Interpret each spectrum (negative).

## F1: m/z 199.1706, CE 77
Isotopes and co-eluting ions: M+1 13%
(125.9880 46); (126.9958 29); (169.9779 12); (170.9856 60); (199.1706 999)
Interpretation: Ion formula C12H23O2-; adduct and structure open. It comes off at 0.8 min.

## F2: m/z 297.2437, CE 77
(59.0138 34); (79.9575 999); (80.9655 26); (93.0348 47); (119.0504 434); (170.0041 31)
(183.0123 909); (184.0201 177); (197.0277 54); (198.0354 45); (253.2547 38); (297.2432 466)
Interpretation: Ion C18H33O3-, likely [M-H]- of C18H34O3; structure open. The spectrum may be mixed. It comes off at 0.8 min.

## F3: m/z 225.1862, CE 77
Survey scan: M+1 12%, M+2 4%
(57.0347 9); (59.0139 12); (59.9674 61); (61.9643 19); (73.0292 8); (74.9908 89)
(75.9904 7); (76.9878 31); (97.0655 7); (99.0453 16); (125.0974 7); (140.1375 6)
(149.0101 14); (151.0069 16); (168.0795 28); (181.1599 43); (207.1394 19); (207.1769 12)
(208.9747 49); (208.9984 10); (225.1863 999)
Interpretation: Ion C14H25O2-, likely [M-H]- of C14H26O2; structure open. It comes off at 0.8 min.

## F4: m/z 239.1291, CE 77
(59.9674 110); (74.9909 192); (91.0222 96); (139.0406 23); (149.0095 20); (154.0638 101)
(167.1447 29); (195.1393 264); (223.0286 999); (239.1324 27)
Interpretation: Ion C13H19O4-, likely [M-H]- of C13H20O4; structure open. Some main peaks are unassigned, so the spectrum may be mixed. The spectrum may be mixed. It comes off at 0.8 min.

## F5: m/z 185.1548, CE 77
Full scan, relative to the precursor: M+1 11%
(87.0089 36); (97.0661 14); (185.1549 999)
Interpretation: Ion C11H21O2-, likely [M-H]- of C11H22O2; structure open. It comes off at 0.8 min.

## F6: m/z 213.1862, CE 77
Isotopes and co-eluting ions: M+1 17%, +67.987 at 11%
(98.0421 8); (99.0821 9) C6H11O-; (169.1606 46) C11H21O-; (213.1863 999) C13H25O2- (precursor)
Interpretation: Ion C13H25O2-, likely [M-H]- of C13H26O2; structure open. Confidence 0.87. It comes off at 0.9 min.

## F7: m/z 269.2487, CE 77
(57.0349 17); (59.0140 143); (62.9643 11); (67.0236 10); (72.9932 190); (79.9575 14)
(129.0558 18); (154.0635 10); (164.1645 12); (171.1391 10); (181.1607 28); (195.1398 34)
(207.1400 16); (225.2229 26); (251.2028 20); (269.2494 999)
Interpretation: Ion formula C17H33O2-; adduct and structure open. May be an in-source fragment. The spectrum may be mixed. It comes off at 0.9 min.

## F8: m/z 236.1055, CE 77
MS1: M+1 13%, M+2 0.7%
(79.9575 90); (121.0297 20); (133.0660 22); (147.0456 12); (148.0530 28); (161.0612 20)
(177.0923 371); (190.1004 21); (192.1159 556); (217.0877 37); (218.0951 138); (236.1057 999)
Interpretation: Ranked ion formulas (unconfirmed): C9H19NO4P- 0.14. Mass differences fit H2O to 218.0951, CO2 to 192.1159. It comes off at 0.9 min.

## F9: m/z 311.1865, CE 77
(79.9575 609); (80.9652 24); (93.0343 26); (99.0817 28); (119.0504 212) C8H7O-; (170.0047 22)
(183.0123 582); (184.0196 83); (197.0278 41); (198.0363 23); (207.1754 27); (223.2070 999) C15H27O-
(249.1866 49) C16H25O2-; (267.1970 163) C16H27O3-
Interpretation: Ion C17H27O5-, likely [M-H]- of C17H28O5; structure open. Confidence 0.87. The spectrum may be mixed. It comes off at 0.9 min.
Candidates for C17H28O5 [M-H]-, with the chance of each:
11-(2-hydroxy-3,4-dimethyl-5-oxofuran-2-yl)undecanoic acid, CC1=C(C)C(O)(CCCCCCCCCCC(=O)O)OC1=O 0.19
COC(C)(C)CCCC(C)CC=C(C(=O)O)C(C)=CC(=O)O 0.15
5-oxo-2-(1-oxododecan-2-yl)oxolane-2-carboxylic acid, CCCCCCCCCCC(C=O)C1(C(=O)O)CCC(=O)O1 0.03
not listed 0.63

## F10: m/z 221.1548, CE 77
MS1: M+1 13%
(80.9748 14); (164.0845 11) C10H12O2-•; (205.1239 6) C13H17O2-; (221.1548 999) C14H21O2- (precursor)
Interpretation: Ion formula C14H21O2-; adduct and structure open. May be an in-source fragment. Confidence 0.96. It comes off at 0.9 min.

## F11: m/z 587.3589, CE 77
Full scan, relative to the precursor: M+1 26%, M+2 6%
(200.0010 107); (220.1472 308) C14H20O2-•; (221.1552 999) C14H21O2-; (236.1057 716) C13H16O4-•; (293.1770 196) C17H25O4-; (335.1020 101)
Interpretation: Best ion formula, uncertain: C34H51O8-. Confidence 0.64. It comes off at 0.9 min.
Candidates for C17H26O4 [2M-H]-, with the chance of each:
CC(C)(C)C1=CC(O)(CCC(=O)O)C=C(C(C)(C)C)C1=O 0.30
2-(3,5-ditert-butyl-4-hydroxyphenoxy)propanoic acid, CC(Oc1cc(C(C)(C)C)c(O)c(C(C)(C)C)c1)C(=O)O 0.10
not listed 0.60

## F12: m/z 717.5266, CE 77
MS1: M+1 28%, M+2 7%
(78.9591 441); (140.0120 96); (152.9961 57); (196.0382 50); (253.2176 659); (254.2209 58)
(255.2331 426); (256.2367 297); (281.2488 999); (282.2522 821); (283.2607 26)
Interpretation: Tentatively the lipid PE 34:1 (C39H76NO8P, [M-H]-). What was isolated is the M+1 isotope of that ion. Confidence 0.51. It comes off at 0.9 min.

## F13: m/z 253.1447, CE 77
(165.1660 45) C12H21-; (209.1548 999) C13H21O2-
Interpretation: Ion C14H21O4-, likely [M-H]- of C14H22O4; structure open. Confidence 0.85. The spectrum may be mixed. It comes off at 0.9 min.
Candidates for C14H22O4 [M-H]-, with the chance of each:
C=C1C(=O)OC(CCCCCCCC)C1C(=O)O 0.14
not listed 0.86

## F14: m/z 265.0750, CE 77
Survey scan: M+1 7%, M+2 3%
(59.0138 495) C2H3O2-; (79.9575 317); (85.0290 73) C4H5O2-; (95.9524 55); (96.9602 999) HO4S-; (103.8612 66)
Interpretation: Best ion formula, uncertain: C10H17O6S-. Confidence 0.72. It comes off at 0.9 min.

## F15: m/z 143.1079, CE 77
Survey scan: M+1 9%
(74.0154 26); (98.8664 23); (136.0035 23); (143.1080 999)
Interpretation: Ion formula C8H15O2-; adduct and structure open. This scan alone may not settle the call. It comes off at 0.9 min.

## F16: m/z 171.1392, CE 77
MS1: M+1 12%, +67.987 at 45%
(59.0139 59) C2H3O2-; (73.9867 30); (127.1133 112) C8H15O-; (153.0926 37); (171.1394 999) C10H19O2- (precursor)
Interpretation: Ion C10H19O2-, likely [M-H]- of C10H20O2; structure open. Confidence 0.90. It comes off at 0.9 min.

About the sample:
MS platform: Thermo Orbitrap Exploris 240
Sample: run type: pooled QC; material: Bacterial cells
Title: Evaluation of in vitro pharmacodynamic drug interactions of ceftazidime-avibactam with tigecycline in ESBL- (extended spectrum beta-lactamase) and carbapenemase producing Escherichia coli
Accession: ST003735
